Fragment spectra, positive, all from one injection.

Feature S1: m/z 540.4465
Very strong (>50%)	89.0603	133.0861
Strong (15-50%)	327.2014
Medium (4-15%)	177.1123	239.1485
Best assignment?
Tentatively CCCCCCCCCCCCCCOCCOCCOCCOCCOCCOCCOCCO or a related isomer (C28H58O8, [M+NH4]+). Retention time: 669 s.
Annotated peaks: 327.2014 C14H31O8+
Ranked candidates for C28H58O8 [M+NH4]+: 61% CCCCCCCCCCCCCCOCCOCCOCCOCCOCCOCCOCCO; 39% not listed

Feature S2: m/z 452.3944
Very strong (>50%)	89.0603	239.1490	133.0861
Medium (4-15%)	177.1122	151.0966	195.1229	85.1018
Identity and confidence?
Likely CCCCCCCCCCCCCCOCCOCCOCCOCCOCCO or a close isomer (C24H50O6, [M+NH4]+). Retention time: 670 s.
Annotated peaks: 239.1490 C10H23O6+; 195.1229 C8H19O5+; 151.0966 C6H15O4+; 85.1018 C6H13+
Ranked candidates for C24H50O6 [M+NH4]+: 75% CCCCCCCCCCCCCCOCCOCCOCCOCCOCCO; 25% not listed

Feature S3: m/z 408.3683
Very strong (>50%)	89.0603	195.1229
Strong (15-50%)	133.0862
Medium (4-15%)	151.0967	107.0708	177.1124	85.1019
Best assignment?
Tentatively 2-[2-[2-(2-tetradecoxyethoxy)ethoxy]ethoxy]ethanol, CCCCCCCCCCCCCCOCCOCCOCCOCCO or a related isomer (C22H46O5, [M+NH4]+). Class: Organooxygen compounds. Retention time: 671 s.
Annotated peaks: 195.1229 C8H19O5+; 151.0967 C6H15O4+; 107.0708 C4H11O3+; 85.1019 C6H13+
Ranked candidates for C22H46O5 [M+NH4]+: 64% 2-[2-[2-(2-tetradecoxyethoxy)ethoxy]ethoxy]ethanol, CCCCCCCCCCCCCCOCCOCCOCCOCCO; 36% not listed

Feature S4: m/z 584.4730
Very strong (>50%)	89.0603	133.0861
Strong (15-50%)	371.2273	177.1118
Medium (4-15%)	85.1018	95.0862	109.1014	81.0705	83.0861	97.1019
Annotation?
Tentatively CCCCCCCCCCCCCCOCCOCCOCCOCCOCCOCCOCCOCCO or a related isomer (C30H62O9, [M+NH4]+). Retention time: 674 s.
Annotated peaks: 177.1118 C8H17O4+; 109.1014 C8H13+; 97.1019 C7H13+; 95.0862 C7H11+; 89.0603 C4H9O2+; 85.1018 C6H13+; 83.0861 C6H11+; 81.0705 C6H9+
Ranked candidates for C30H62O9 [M+NH4]+: 58% CCCCCCCCCCCCCCOCCOCCOCCOCCOCCOCCOCCOCCO; 42% not listed

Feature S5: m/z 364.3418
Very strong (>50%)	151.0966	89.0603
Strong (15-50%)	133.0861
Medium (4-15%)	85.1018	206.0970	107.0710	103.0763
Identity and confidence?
Tentatively 2-[2-(2-tetradecoxyethoxy)ethoxy]ethanol, CCCCCCCCCCCCCCOCCOCCOCCO or a related isomer (C20H42O4, [M+NH4]+). Retention time: 674 s.
Annotated peaks: 151.0966 C6H15O4+; 107.0710 C4H11O3+; 103.0763 C5H11O2+; 85.1018 C6H13+
Ranked candidates for C20H42O4 [M+NH4]+: 61% 2-[2-(2-tetradecoxyethoxy)ethoxy]ethanol, CCCCCCCCCCCCCCOCCOCCOCCO; 39% not listed

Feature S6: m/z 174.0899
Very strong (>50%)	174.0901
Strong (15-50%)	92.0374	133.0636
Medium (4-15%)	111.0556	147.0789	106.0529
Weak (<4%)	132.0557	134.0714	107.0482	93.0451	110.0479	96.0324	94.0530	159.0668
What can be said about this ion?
Losses from the precursor: HCN to 147.0789. Low-mass fragments fit 134.0714 C7H8N3+, 132.0557 C7H6N3+. No confident formula. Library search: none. Retention time: 675 s.

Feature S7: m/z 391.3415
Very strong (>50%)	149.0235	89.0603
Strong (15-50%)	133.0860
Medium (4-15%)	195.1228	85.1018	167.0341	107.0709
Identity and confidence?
Composition C22H47O5+; not identified further. Retention time: 679 s.

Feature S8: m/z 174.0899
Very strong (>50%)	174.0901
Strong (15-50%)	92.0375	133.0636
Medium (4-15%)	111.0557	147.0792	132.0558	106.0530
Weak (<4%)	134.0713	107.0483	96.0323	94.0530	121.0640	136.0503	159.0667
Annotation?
Losses from the precursor: HCN to 147.0792. Low-mass fragments fit 134.0713 C7H8N3+, 132.0558 C7H6N3+. No confident formula. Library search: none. Retention time: 681 s.

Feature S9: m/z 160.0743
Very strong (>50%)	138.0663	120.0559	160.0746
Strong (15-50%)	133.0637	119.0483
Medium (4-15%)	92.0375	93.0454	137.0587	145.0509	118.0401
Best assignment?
Losses from the precursor: HCN to 133.0637. Low-mass fragments fit 145.0509 C7H5N4+, 120.0559 C6H6N3+, 118.0401 C6H4N3+, 93.0454 C5H5N2+. No confident formula. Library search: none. Retention time: 683 s.

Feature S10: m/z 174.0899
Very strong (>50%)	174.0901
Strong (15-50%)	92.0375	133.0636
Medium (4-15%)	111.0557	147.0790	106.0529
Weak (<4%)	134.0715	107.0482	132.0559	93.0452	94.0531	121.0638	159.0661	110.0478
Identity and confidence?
Losses from the precursor: HCN to 147.0790. Low-mass fragments fit 134.0715 C7H8N3+, 132.0559 C7H6N3+. No confident formula. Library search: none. Retention time: 686 s.

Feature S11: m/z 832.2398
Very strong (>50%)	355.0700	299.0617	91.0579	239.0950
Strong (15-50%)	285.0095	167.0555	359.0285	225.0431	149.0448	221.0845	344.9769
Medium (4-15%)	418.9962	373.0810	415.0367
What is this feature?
Likely siloxane background ion. Retention time: 687 s.

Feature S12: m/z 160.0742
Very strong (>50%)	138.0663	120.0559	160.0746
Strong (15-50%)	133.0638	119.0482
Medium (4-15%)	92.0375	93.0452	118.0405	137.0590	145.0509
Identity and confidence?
Losses from the precursor: HCN to 133.0638. Low-mass fragments fit 145.0509 C7H5N4+, 120.0559 C6H6N3+, 118.0405 C6H4N3+, 93.0452 C5H5N2+. No confident formula. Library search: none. Retention time: 690 s.

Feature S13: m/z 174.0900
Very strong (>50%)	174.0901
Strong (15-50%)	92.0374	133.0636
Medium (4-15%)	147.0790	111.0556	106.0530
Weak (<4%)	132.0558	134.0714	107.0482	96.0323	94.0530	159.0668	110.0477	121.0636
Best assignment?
Losses from the precursor: HCN to 147.0790. Low-mass fragments fit 134.0714 C7H8N3+, 132.0558 C7H6N3+. No confident formula. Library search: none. Retention time: 691 s.

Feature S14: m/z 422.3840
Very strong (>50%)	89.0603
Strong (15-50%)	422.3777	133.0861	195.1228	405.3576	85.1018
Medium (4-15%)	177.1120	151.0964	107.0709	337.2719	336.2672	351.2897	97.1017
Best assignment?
Tentatively 2-[2-[2-(2-pentadecoxyethoxy)ethoxy]ethoxy]ethanol, CCCCCCCCCCCCCCCOCCOCCOCCOCCO or a related isomer (C23H48O5, [M+NH4]+). Retention time: 693 s.
Annotated peaks: 405.3576 C23H49O5+ loss of NH3; 195.1228 C8H19O5+; 151.0964 C6H15O4+; 107.0709 C4H11O3+; 97.1017 C7H13+; 85.1018 C6H13+
Ranked candidates for C23H48O5 [M+NH4]+: 55% 2-[2-[2-(2-pentadecoxyethoxy)ethoxy]ethoxy]ethanol, CCCCCCCCCCCCCCCOCCOCCOCCOCCO; 45% not listed

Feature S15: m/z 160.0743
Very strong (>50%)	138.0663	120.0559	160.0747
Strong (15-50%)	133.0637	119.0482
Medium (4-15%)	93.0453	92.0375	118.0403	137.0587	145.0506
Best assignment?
Losses from the precursor: HCN to 133.0637. Low-mass fragments fit 120.0559 C6H6N3+, 118.0403 C6H4N3+, 93.0453 C5H5N2+. No confident formula. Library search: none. Retention time: 695 s.

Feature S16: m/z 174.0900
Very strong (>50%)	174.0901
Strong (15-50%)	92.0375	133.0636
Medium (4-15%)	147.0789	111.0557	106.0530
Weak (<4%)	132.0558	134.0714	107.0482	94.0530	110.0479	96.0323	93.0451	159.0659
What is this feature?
Losses from the precursor: HCN to 147.0789. Low-mass fragments fit 134.0714 C7H8N3+, 132.0558 C7H6N3+. No confident formula. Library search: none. Retention time: 696 s.

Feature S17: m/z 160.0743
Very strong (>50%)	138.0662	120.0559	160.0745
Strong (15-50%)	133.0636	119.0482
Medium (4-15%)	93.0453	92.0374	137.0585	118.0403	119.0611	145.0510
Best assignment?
Losses from the precursor: HCN to 133.0636. Low-mass fragments fit 120.0559 C6H6N3+, 119.0611 C7H7N2+, 118.0403 C6H4N3+, 93.0453 C5H5N2+. No confident formula. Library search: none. Retention time: 701 s.

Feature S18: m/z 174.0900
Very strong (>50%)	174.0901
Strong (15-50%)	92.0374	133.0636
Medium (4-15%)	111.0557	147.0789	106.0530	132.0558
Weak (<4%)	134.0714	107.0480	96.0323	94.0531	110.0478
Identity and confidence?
Losses from the precursor: HCN to 147.0789. Low-mass fragments fit 134.0714 C7H8N3+, 132.0558 C7H6N3+. No confident formula. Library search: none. Retention time: 702 s.

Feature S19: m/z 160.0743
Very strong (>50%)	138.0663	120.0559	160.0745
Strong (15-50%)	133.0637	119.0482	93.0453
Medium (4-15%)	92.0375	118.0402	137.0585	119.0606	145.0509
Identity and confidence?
Losses from the precursor: HCN to 133.0637. Low-mass fragments fit 145.0509 C7H5N4+, 120.0559 C6H6N3+, 119.0606 C7H7N2+, 118.0402 C6H4N3+, 93.0453 C5H5N2+. No confident formula. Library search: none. Retention time: 707 s.

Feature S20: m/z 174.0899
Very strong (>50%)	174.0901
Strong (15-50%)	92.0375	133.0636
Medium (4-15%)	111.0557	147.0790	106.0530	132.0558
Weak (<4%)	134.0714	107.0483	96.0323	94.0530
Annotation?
Losses from the precursor: HCN to 147.0790. Low-mass fragments fit 134.0714 C7H8N3+, 132.0558 C7H6N3+. No confident formula. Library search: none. Retention time: 707 s.

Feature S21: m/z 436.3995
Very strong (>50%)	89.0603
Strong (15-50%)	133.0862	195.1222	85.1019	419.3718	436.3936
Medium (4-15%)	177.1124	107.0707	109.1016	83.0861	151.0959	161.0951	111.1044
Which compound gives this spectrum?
Likely 2-[2-[2-(2-hexadecoxyethoxy)ethoxy]ethoxy]ethanol, CCCCCCCCCCCCCCCCOCCOCCOCCOCCO or a close isomer (C24H50O5, [M+NH4]+). Class: Organooxygen compounds. Retention time: 711 s.
Annotated peaks: 109.1016 C8H13+; 107.0707 C4H11O3+; 85.1019 C6H13+; 83.0861 C6H11+
Ranked candidates for C24H50O5 [M+NH4]+: 72% 2-[2-[2-(2-hexadecoxyethoxy)ethoxy]ethoxy]ethanol, CCCCCCCCCCCCCCCCOCCOCCOCCOCCO; 28% not listed

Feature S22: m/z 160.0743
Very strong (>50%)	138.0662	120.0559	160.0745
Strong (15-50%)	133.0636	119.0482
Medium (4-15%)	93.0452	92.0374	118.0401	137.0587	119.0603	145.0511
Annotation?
Losses from the precursor: HCN to 133.0636. Low-mass fragments fit 120.0559 C6H6N3+, 119.0603 C7H7N2+, 118.0401 C6H4N3+, 93.0452 C5H5N2+. No confident formula. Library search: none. Retention time: 712 s.

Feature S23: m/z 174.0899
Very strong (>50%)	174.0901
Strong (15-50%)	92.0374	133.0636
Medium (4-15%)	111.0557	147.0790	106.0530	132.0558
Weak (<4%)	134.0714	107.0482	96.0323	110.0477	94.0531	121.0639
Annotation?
Losses from the precursor: HCN to 147.0790. Low-mass fragments fit 134.0714 C7H8N3+, 132.0558 C7H6N3+. No confident formula. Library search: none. Retention time: 713 s.

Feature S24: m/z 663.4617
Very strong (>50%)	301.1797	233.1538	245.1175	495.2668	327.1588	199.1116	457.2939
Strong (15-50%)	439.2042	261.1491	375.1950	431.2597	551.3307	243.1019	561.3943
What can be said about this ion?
No confident formula. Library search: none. Retention time: 714 s.

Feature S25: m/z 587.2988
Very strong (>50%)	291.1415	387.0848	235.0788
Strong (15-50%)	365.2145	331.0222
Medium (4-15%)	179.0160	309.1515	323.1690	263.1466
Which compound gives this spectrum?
Tentative composition C30H52O5PS2+. Retention time: 717 s.
Annotated peaks: 291.1415 C17H23O2S+; 263.1466 C16H23OS+; 235.0788 C13H15O2S+; 179.0160 C9H7O2S+

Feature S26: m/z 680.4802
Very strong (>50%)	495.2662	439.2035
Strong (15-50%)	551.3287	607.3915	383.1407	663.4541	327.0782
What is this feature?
[M+NH4]+ of C42H63O4P, probably Tris(2,4-di-tert-butylphenyl)phosphate, CC(C)(C)c1ccc(OP(=O)(Oc2ccc(C(C)(C)C)cc2C(C)(C)C)Oc2ccc(C(C)(C)C)cc2C(C)(C)C)c(C(C)(C)C)c1. Retention time: 718 s.
Annotated peaks: 663.4541 C42H64O4P+ loss of NH3; 607.3915 C38H56O4P+ loss of C4H11N; 551.3287 C34H48O4P+ loss of C8H19N; 495.2662 C30H40O4P+ loss of C12H27N; 439.2035 C26H32O4P+; 327.0782 C18H16O4P+
Ranked candidates for C42H63O4P [M+NH4]+: 84% Tris(2,4-di-tert-butylphenyl)phosphate, CC(C)(C)c1ccc(OP(=O)(Oc2ccc(C(C)(C)C)cc2C(C)(C)C)Oc2ccc(C(C)(C)C)cc2C(C)(C)C)c(C(C)(C)C)c1; 16% not listed

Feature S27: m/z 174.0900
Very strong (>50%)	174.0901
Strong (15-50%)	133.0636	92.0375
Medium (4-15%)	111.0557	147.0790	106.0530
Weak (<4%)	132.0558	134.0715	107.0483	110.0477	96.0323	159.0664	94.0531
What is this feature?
Losses from the precursor: HCN to 147.0790. Low-mass fragments fit 134.0715 C7H8N3+, 132.0558 C7H6N3+. No confident formula. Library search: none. Retention time: 718 s.

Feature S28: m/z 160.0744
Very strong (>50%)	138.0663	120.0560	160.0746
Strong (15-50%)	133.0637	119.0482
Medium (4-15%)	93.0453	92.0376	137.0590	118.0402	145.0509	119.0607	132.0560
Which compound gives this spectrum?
Losses from the precursor: HCN to 133.0637. Low-mass fragments fit 145.0509 C7H5N4+, 120.0560 C6H6N3+, 119.0607 C7H7N2+, 118.0402 C6H4N3+, 93.0453 C5H5N2+. No confident formula. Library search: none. Retention time: 718 s.

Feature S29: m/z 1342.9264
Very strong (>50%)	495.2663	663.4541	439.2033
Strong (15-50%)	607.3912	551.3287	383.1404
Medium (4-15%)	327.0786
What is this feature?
[2M+NH4]+ of C42H63O4P, probably Tris(2,4-di-tert-butylphenyl)phosphate, CC(C)(C)c1ccc(OP(=O)(Oc2ccc(C(C)(C)C)cc2C(C)(C)C)Oc2ccc(C(C)(C)C)cc2C(C)(C)C)c(C(C)(C)C)c1. This ion alone may not settle the call. Retention time: 722 s.
Annotated peaks: 439.2033 C19H37O7P2+; 383.1404 C15H29O7P2+; 327.0786 C18H16O4P+

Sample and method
Organism listed for the study: Lingulodinium
MS platform: Q Exactive
Material: sea spray aerosol (PPL extracted)
Setting: coastal pier, red tide bloom
Method: positive mode
Study: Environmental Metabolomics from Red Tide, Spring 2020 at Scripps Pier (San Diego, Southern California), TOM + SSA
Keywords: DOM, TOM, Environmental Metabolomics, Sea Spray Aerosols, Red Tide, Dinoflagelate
